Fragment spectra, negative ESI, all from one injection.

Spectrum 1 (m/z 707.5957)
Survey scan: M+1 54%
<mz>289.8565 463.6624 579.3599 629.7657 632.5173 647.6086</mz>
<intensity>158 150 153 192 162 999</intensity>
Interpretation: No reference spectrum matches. Formula candidates: C42H79N2O6- (33% of fragment height). RT 6.9 min. CE 30.

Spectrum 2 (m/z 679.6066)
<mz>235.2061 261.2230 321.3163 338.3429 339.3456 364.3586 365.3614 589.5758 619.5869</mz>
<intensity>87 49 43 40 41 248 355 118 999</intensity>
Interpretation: Ion formula C42H80NO5-; adduct and structure open. What was isolated is the M+1 isotope of that ion. The spectrum may be mixed. RT 6.9 min. CE 30.

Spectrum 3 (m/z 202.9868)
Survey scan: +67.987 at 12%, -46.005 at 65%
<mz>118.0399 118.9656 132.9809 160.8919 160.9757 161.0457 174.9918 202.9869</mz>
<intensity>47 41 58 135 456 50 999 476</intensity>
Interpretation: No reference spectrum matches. Formula candidates: C6H4ClN2O4- (64% of fragment height). If C6H4ClN2O4-: peaks explained: 174.9918 C5H4ClN2O3-, 160.9757 C4H2ClN2O3-, 132.9809 C3H2ClN2O2-, 118.9656 C2ClN2O2-. Mass differences fit CO to 174.9918, C2H2O to 160.9757. RT 7.0 min. CE 30.

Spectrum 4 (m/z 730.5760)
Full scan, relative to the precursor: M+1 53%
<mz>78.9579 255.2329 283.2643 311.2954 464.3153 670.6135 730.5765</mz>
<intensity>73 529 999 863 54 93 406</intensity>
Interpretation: Likely formula C41H82NO7P ([M-H]-, ion C41H81NO7P-). Likely class: Glycerophospholipids. (p = 0.92). RT 7.1 min. CE 30.
Peaks:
  730.5765 = C41H81NO7P- precursor
  464.3153 = C23H47NO6P-
  311.2954 = C20H39O2-
  283.2643 = C18H35O2-
  255.2329 = C16H31O2-

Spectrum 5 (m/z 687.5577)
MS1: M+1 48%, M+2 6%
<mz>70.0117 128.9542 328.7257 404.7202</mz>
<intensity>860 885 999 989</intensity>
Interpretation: Reads as inorganic or metal-containing ion. (p = 0.65). RT 7.2 min. CE 30.

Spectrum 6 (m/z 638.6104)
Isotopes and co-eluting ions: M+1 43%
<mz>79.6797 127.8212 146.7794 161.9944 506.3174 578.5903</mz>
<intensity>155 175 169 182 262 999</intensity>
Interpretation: Ion formula C40H80NO4-; adduct and structure open. RT 7.5 min. CE 30.

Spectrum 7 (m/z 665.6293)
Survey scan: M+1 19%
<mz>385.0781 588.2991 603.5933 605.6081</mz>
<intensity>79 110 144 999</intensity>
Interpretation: Ion formula C42H82NO4-; adduct and structure open. What was isolated is the M+1 isotope of that ion. RT 7.5 min. CE 30.

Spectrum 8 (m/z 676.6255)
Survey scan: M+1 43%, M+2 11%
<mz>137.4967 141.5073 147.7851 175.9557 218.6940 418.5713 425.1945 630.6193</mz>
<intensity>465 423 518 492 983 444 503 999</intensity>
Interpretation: Ion formula probably C43H82NO4-. Much of the strong signal is not assigned to this ion. RT 7.5 min. CE 30.

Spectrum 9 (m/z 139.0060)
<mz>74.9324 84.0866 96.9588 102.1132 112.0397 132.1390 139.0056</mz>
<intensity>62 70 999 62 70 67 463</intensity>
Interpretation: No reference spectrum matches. Formula: undetermined. Mass differences fit C3H6 to 96.9588. RT 7.8 min. CE 30.

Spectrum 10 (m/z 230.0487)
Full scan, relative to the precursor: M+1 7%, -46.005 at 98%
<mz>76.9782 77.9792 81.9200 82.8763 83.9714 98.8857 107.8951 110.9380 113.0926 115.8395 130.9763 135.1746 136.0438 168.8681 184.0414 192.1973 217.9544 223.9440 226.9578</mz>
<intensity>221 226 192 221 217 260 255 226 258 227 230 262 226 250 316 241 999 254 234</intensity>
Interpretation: Reads as inorganic or metal-containing ion. (p = 0.65). RT 7.9 min. CE 30.

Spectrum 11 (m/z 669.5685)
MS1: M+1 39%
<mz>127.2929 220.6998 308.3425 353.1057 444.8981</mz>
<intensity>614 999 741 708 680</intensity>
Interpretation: Ion formula probably C40H77O7-. Much of the strong signal is not assigned to this ion. RT 7.9 min. CE 30.

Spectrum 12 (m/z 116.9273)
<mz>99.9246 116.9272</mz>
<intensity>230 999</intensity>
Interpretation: Reads as inorganic or metal-containing ion. (p = 0.65). RT 8.0 min. CE 30.

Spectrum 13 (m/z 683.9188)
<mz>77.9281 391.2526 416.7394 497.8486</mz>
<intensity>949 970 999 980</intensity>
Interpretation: Reads as inorganic or metal-containing ion. (p = 0.65) The spectrum may be mixed. RT 8.0 min. CE 30.

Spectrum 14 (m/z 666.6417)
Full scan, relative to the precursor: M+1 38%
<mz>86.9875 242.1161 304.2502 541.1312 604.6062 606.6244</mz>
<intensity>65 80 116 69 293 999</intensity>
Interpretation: Ion formula probably C42H84NO4-. RT 8.1 min. CE 30.

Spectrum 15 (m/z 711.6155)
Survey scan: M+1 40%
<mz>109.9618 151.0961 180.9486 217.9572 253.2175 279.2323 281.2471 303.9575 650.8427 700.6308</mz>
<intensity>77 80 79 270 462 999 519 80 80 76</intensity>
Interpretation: Ion formula probably C43H83O7-. RT 8.5 min. CE 30.
Peaks:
  279.2323 = C18H31O2-
  253.2175 = C16H29O2-

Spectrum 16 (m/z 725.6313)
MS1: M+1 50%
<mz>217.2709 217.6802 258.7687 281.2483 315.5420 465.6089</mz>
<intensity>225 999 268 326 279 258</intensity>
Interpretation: Ion formula probably C44H85O7-. This scan alone may not settle the call. Much of the strong signal is not assigned to this ion. RT 9.1 min. CE 30.

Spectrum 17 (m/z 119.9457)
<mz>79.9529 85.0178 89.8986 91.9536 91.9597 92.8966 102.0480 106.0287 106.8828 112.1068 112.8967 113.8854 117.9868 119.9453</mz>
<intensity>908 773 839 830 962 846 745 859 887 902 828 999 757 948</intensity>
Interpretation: Reads as inorganic or metal-containing ion. (p = 0.65). RT 10.3 min. CE 30.

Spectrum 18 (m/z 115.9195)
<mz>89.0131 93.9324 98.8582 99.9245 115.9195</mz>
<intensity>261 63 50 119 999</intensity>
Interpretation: Reads as inorganic or metal-containing ion. (p = 0.65). RT 10.6 min. CE 30.

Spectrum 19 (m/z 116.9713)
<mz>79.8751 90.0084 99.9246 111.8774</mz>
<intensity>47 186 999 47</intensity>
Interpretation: Reads as inorganic or metal-containing ion. (p = 0.65) The spectrum may be mixed. RT 10.6 min. CE 30.

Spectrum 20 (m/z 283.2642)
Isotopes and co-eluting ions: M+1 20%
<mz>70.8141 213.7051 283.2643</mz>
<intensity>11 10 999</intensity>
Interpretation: Ion formula probably C18H35O2-. May be an in-source fragment. RT 11.4 min. CE 30.

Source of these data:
Organism or sample type: Homo sapiens
Mass spectrometer: Thermo Q Exactive HF hybrid Orbitrap
Study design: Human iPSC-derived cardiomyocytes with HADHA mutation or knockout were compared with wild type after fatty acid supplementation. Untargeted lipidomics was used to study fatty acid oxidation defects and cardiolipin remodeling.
Run details: method: reversed phase C18, negative mode; material: iPSC-derived cardiomyocytes; treatment: fatty acid supplementation; time: 12 days; genotype: HADHA mutant; mass range: lowmz
Dataset: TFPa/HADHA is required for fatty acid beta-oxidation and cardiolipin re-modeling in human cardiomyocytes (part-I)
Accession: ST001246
